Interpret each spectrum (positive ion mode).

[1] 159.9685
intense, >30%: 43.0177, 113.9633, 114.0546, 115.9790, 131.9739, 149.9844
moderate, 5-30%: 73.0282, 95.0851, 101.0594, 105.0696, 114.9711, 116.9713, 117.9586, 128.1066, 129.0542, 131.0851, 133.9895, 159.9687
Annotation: Likely iron adduct ion: FeC3H6NO3+. Confidence 0.97. Retention time: 1413 s.

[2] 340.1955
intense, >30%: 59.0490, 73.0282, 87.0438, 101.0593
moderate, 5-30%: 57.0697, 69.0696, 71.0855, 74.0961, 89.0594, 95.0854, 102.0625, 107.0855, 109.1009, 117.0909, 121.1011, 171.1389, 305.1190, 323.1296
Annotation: C14H30NO8+; most likely C14H26O8 as [M+NH4]+. No structure assigned. Confidence 0.86. Retention time: 1414 s.
Fragment ions: 121.1011: C9H13+; 117.0909: C6H13O2+; 109.1009: C8H13+; 107.0855: C8H11+; 101.0593: C5H9O2+; 95.0854: C7H11+; 89.0594: C4H9O2+; 87.0438: C4H7O2+; 73.0282: C3H5O2+; 71.0855: C5H11+; 69.0696: C5H9+; 59.0490: C3H7O+; 57.0697: C4H9+

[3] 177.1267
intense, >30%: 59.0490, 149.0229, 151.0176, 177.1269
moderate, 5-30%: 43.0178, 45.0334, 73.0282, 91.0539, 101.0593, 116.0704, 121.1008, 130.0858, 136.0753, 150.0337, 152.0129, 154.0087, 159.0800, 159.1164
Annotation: C12H17O+; most likely C12H16O as [M+H]+. No structure assigned. Retention time: 1416 s.

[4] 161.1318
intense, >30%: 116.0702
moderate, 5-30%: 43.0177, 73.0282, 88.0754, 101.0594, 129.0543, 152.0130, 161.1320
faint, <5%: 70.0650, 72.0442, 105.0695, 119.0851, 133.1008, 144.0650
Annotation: Ion formula probably C12H17+. This spectrum alone may not be enough to confirm it. Some main peaks are unassigned, so the spectrum may be mixed. Retention time: 1417 s.

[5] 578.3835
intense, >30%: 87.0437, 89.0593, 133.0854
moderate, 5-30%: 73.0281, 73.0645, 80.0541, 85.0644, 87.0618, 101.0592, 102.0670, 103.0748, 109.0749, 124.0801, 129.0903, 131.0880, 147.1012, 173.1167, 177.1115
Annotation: By mass alone: 173.1167 C9H17O3+, 147.1012 C7H15O3+, 133.0854 C6H13O3+, 129.0903 C7H13O2+, 103.0748 C5H11O2+, 101.0592 C5H9O2+, 89.0593 C4H9O2+, 87.0437 C4H7O2+, 85.0644 C5H9O+, 73.0645 C4H9O+, 73.0281 C3H5O2+. Often a marker: 133.0854 (polyethylene glycol unit), 89.0593 (polyethylene glycol unit); isomers are possible. Retention time: 1419 s.

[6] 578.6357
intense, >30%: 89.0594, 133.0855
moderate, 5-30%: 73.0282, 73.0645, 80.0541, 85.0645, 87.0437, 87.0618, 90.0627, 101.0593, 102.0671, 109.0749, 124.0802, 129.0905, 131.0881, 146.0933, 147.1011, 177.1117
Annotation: By mass alone: 147.1011 C7H15O3+, 133.0855 C6H13O3+, 129.0905 C7H13O2+, 101.0593 C5H9O2+, 89.0594 C4H9O2+, 87.0437 C4H7O2+, 85.0645 C5H9O+, 73.0645 C4H9O+, 73.0282 C3H5O2+. Often a marker: 133.0855 (polyethylene glycol unit), 89.0594 (polyethylene glycol unit); isomers are possible. Retention time: 1421 s.

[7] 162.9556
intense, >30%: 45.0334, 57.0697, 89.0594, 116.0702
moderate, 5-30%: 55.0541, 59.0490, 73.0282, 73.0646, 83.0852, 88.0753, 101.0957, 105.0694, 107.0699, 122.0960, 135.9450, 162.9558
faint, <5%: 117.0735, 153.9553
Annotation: Unknown. Retention time: 1421 s.

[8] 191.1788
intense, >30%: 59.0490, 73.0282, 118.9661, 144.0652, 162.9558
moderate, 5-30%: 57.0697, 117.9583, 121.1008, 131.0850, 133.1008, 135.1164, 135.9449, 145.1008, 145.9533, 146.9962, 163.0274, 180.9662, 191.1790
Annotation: Ion formula probably C14H23+. This spectrum alone may not be enough to confirm it. Some main peaks are unassigned, so the spectrum may be mixed. Retention time: 1422 s.

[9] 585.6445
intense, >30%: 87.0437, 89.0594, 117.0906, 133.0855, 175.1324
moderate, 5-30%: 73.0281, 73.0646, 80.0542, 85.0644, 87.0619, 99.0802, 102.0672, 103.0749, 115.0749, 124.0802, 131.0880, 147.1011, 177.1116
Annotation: By mass alone: 147.1011 C7H15O3+, 133.0855 C6H13O3+, 117.0906 C6H13O2+, 115.0749 C6H11O2+, 103.0749 C5H11O2+, 99.0802 C6H11O+, 89.0594 C4H9O2+, 87.0437 C4H7O2+, 85.0644 C5H9O+, 73.0646 C4H9O+, 73.0281 C3H5O2+. Often a marker: 133.0855 (polyethylene glycol unit), 89.0594 (polyethylene glycol unit); isomers are possible. Retention time: 1422 s.

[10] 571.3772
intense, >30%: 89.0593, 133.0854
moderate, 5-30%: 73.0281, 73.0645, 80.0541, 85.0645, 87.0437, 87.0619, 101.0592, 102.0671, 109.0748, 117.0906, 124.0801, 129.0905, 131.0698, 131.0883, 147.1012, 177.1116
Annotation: By mass alone: 147.1012 C7H15O3+, 133.0854 C6H13O3+, 131.0698 C6H11O3+, 129.0905 C7H13O2+, 117.0906 C6H13O2+, 101.0592 C5H9O2+, 89.0593 C4H9O2+, 87.0437 C4H7O2+, 85.0645 C5H9O+, 73.0645 C4H9O+, 73.0281 C3H5O2+. Often a marker: 133.0854 (polyethylene glycol unit), 89.0593 (polyethylene glycol unit); isomers are possible. Retention time: 1427 s.

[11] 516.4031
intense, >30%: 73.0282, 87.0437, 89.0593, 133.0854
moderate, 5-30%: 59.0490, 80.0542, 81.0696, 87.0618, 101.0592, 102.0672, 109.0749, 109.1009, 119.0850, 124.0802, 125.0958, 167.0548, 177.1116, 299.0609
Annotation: Ion formula probably C32H54NO4+. Confidence 0.68. Retention time: 1430 s.
Fragment ions: 125.0958: C8H13O+; 119.0850: C9H11+; 109.1009: C8H13+; 101.0592: C5H9O2+; 87.0437: C4H7O2+; 81.0696: C6H9+; 73.0282: C3H5O2+; 59.0490: C3H7O+

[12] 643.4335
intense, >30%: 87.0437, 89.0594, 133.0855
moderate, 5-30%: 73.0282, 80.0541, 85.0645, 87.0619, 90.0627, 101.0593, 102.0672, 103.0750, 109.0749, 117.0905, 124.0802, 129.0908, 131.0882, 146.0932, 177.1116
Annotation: By mass alone: 133.0855 C6H13O3+, 129.0908 C7H13O2+, 117.0905 C6H13O2+, 103.0750 C5H11O2+, 101.0593 C5H9O2+, 89.0594 C4H9O2+, 87.0437 C4H7O2+, 85.0645 C5H9O+, 73.0282 C3H5O2+. Often a marker: 133.0855 (polyethylene glycol unit), 89.0594 (polyethylene glycol unit); isomers are possible. Retention time: 1433 s.

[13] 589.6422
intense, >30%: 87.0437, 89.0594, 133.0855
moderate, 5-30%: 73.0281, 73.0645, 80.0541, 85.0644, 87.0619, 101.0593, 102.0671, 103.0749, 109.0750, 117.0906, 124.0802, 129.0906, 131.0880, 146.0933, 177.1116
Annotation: By mass alone: 133.0855 C6H13O3+, 129.0906 C7H13O2+, 117.0906 C6H13O2+, 103.0749 C5H11O2+, 101.0593 C5H9O2+, 89.0594 C4H9O2+, 87.0437 C4H7O2+, 85.0644 C5H9O+, 73.0645 C4H9O+, 73.0281 C3H5O2+. Often a marker: 133.0855 (polyethylene glycol unit), 89.0594 (polyethylene glycol unit); isomers are possible. Retention time: 1436 s.

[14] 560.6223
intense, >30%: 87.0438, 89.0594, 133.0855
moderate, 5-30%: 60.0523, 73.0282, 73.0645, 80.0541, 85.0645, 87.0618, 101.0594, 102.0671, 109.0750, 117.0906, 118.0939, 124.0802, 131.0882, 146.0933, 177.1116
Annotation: By mass alone: 133.0855 C6H13O3+, 117.0906 C6H13O2+, 101.0594 C5H9O2+, 89.0594 C4H9O2+, 87.0438 C4H7O2+, 85.0645 C5H9O+, 73.0645 C4H9O+, 73.0282 C3H5O2+. Often a marker: 133.0855 (polyethylene glycol unit), 89.0594 (polyethylene glycol unit); isomers are possible. Retention time: 1436 s.

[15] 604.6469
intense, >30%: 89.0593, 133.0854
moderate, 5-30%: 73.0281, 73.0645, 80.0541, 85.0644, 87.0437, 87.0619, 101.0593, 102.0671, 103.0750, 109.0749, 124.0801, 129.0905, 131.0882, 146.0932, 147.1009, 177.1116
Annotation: By mass alone: 147.1009 C7H15O3+, 133.0854 C6H13O3+, 129.0905 C7H13O2+, 103.0750 C5H11O2+, 101.0593 C5H9O2+, 89.0593 C4H9O2+, 87.0437 C4H7O2+, 85.0644 C5H9O+, 73.0645 C4H9O+, 73.0281 C3H5O2+. Often a marker: 133.0854 (polyethylene glycol unit), 89.0593 (polyethylene glycol unit); isomers are possible. Retention time: 1437 s.

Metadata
Source: Archangium primigenium
Acquired on: Orbitrap Fusion
Method: Orbitrap Fusion
Title: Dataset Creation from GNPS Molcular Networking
Keywords: Archangium
